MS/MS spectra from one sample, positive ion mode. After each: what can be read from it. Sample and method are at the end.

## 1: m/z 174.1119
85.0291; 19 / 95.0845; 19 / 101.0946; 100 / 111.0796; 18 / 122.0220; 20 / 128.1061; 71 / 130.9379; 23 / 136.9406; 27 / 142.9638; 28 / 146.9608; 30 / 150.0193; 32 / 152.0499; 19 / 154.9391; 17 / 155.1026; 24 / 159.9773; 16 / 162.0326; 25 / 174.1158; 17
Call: Fragment formulas: 128.1061 C7H14NO+, 111.0796 C7H11O+, 95.0845 C7H11+, 85.0291 C4H5O2+. Ion C8H16NO3+, likely [M+H]+ of C8H15NO3; structure open. Retention 39 s.

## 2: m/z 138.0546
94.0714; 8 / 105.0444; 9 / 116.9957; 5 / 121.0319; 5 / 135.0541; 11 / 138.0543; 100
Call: Ion formula probably C7H8NO2+. Retention 43 s.

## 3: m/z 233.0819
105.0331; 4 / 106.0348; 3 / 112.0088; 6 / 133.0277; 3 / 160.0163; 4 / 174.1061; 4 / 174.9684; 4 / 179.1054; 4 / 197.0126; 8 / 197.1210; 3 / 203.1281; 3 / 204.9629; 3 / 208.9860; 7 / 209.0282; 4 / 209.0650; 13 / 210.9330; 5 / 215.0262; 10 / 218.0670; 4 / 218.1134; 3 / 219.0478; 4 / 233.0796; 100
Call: Ion formula probably C13H13O4+. This scan alone may not settle the call. Retention 79 s.

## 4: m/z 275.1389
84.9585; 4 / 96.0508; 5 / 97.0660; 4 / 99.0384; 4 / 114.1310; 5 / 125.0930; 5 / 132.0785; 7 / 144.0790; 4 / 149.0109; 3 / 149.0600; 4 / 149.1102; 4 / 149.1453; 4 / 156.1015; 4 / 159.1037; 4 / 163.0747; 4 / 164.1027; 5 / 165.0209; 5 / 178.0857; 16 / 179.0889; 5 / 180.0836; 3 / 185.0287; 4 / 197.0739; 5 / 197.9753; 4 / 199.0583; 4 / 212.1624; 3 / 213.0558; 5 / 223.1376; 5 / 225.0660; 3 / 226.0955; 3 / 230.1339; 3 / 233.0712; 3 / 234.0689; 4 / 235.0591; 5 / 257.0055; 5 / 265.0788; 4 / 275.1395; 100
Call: Ion formula probably C15H19N2O3+. Retention 130 s.

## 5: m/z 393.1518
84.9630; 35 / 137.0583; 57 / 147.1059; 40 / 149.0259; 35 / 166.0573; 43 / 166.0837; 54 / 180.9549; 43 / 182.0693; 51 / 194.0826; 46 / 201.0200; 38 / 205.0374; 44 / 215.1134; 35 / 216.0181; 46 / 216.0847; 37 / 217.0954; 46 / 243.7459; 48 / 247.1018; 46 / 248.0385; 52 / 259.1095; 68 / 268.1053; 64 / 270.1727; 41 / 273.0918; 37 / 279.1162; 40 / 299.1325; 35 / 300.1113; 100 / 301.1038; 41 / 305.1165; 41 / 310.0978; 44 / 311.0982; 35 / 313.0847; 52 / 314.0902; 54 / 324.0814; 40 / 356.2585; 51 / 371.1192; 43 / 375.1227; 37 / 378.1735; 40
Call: The ion is C16H21N6O6+. This scan alone may not settle the call. Retention 137 s.

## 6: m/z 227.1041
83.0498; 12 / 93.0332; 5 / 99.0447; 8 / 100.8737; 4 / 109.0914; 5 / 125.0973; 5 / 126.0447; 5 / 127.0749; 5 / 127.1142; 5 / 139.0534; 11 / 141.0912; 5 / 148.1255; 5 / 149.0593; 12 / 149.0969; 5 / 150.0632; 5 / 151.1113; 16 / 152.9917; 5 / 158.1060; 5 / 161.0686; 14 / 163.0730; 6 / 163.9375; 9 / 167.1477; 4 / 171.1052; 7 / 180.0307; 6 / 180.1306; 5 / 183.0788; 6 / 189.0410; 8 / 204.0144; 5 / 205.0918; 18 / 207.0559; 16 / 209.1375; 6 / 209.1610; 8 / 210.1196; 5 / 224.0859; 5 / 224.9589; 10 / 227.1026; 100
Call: By mass alone: 141.0912 C8H13O2+, 99.0447 C5H7O2+, 83.0498 C5H7O+. Retention 147 s.

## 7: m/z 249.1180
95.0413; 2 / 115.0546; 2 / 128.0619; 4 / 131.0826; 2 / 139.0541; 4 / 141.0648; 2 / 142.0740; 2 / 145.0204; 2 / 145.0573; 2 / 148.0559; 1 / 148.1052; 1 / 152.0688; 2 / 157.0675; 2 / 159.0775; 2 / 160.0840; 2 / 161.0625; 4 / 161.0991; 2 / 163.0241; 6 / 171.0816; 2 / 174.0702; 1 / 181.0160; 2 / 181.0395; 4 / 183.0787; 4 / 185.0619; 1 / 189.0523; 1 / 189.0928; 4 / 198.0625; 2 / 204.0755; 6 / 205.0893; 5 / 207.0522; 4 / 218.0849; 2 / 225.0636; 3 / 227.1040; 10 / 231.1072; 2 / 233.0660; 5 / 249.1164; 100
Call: Neutral losses: H2O to 231.1072. By mass alone: 141.0648 C6H9N2O2+. Retention 153 s.

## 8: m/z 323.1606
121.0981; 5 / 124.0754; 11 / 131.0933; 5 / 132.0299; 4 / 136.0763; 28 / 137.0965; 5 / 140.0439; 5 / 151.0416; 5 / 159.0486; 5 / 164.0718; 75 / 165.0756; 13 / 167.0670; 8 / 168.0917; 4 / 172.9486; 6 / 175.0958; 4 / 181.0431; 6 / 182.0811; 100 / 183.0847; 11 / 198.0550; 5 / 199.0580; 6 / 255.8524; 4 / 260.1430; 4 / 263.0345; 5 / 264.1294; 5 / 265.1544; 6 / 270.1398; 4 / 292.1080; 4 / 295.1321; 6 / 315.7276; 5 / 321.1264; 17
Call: Ion C16H23N2O5+, likely [M+H]+ of C16H22N2O5; structure open. This scan alone may not settle the call. Retention 157 s.

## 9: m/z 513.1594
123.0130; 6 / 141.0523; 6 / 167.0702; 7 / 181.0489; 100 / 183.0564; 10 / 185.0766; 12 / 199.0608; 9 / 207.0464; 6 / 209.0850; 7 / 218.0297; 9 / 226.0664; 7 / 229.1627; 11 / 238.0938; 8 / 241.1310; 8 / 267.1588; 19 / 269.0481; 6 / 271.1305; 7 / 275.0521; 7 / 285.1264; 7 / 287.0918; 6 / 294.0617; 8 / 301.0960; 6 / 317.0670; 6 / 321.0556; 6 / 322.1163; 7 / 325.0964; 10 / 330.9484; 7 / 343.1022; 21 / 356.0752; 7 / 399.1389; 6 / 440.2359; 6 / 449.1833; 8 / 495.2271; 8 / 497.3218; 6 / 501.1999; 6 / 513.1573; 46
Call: Ion formula probably C23H29O13+. This scan alone may not settle the call. Retention 158 s.
Ranked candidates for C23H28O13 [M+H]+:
- COc1cc(O)cc(OC)c1OC1OC(COC(=O)c2c(OC)cc(O)cc2OC)C(O)C(O)C1O 14%
- COc1cc(C(=O)OCC2OC(Oc3cc(O)c(OC)c(OC)c3)C(O)C(O)C2O)cc(OC)c1O 12%
- COc1cc(C(=O)OCC2OC(Oc3c(OC)cc(O)cc3OC)C(O)C(O)C2O)cc(OC)c1O 5%
- other 69%

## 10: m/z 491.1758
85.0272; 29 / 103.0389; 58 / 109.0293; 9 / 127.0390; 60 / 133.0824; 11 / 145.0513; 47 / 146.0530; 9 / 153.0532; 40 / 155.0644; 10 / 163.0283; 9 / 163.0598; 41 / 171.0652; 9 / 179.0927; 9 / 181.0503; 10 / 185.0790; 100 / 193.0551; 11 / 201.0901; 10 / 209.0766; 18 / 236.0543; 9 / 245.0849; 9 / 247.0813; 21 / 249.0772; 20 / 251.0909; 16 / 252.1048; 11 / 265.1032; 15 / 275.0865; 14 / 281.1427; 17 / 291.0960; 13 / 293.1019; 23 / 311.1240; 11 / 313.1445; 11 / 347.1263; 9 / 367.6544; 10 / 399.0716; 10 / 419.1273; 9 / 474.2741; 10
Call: Ion formula probably C21H31O13+. This scan alone may not settle the call. Retention 158 s.

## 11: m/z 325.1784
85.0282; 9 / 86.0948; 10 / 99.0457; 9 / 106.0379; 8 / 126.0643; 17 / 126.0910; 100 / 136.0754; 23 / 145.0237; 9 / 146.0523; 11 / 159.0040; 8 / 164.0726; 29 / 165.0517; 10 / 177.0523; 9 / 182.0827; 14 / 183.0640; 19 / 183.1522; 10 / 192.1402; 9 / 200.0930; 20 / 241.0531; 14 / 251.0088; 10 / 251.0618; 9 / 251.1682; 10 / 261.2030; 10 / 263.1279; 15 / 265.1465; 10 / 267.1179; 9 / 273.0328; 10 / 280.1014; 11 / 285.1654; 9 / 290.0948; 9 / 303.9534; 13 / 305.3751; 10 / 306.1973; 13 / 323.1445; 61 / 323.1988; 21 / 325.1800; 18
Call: By mass alone: 136.0754 C8H10NO+, 85.0282 C4H5O2+. Commonly read as 136.0754 (tyrosine immonium), though other structures fit. Retention 161 s.

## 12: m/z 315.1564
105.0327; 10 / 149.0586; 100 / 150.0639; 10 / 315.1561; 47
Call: No annotation. Retention 169 s.

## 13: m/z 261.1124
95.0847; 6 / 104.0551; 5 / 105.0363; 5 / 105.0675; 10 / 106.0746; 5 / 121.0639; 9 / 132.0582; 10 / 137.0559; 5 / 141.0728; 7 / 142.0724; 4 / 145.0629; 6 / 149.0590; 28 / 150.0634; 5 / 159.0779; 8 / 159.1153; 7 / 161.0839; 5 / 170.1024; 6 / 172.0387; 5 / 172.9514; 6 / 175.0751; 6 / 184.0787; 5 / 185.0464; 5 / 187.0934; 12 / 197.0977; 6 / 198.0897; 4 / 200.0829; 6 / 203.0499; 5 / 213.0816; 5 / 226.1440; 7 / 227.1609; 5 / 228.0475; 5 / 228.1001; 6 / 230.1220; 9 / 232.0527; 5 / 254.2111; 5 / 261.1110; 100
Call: Ion formula probably C15H17O4+. Retention 207 s.

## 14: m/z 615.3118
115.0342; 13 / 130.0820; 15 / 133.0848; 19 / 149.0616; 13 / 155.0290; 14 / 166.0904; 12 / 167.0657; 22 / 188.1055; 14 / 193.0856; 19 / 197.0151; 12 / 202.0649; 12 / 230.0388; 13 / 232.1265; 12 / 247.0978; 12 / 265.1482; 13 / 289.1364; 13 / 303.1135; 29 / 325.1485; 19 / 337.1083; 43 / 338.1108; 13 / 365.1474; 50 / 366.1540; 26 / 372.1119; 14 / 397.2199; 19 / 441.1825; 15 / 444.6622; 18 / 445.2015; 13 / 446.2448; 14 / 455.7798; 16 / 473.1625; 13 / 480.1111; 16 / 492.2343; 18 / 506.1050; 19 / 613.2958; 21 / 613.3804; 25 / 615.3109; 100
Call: Ion formula probably C33H44N4NaO6+. This scan alone may not settle the call. Retention 209 s.
Ranked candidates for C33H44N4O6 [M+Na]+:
- Urobilinogen, CCC1=C(C)C(Cc2[nH]c(Cc3[nH]c(CC4NC(=O)C(C)=C4CC)c(C)c3CCC(=O)O)c(CCC(=O)O)c2C)NC1=O 30%
- other 70%

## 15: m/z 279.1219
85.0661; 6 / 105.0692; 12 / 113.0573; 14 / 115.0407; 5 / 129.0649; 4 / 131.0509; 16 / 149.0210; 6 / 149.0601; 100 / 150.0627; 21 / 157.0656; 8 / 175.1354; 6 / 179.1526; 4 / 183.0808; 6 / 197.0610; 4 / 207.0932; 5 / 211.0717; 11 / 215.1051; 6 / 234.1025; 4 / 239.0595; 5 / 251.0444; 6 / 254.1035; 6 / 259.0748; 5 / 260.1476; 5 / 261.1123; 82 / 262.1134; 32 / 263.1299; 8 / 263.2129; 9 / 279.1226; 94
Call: The ion is C15H19O5+. This scan alone may not settle the call. Retention 210 s.

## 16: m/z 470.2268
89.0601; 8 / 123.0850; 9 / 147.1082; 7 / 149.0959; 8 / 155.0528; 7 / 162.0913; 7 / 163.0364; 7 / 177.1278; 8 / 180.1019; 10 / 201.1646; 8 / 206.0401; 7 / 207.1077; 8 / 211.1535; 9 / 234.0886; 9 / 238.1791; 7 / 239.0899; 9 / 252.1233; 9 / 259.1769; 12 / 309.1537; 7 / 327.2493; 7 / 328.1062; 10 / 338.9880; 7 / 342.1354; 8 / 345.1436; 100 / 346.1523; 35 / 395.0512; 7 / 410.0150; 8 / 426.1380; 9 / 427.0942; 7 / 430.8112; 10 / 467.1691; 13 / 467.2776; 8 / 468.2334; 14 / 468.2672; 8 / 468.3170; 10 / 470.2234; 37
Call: By mass alone: 149.0959 C10H13O+, 89.0601 C4H9O2+. Retention 217 s.

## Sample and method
Species: Homo sapiens
MS platform: maXis
Preparation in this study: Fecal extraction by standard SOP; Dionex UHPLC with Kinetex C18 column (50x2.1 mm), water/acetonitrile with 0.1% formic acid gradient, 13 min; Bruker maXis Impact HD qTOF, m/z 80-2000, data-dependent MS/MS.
Sample: material: feces
Dataset: Danone fermentation study
Repository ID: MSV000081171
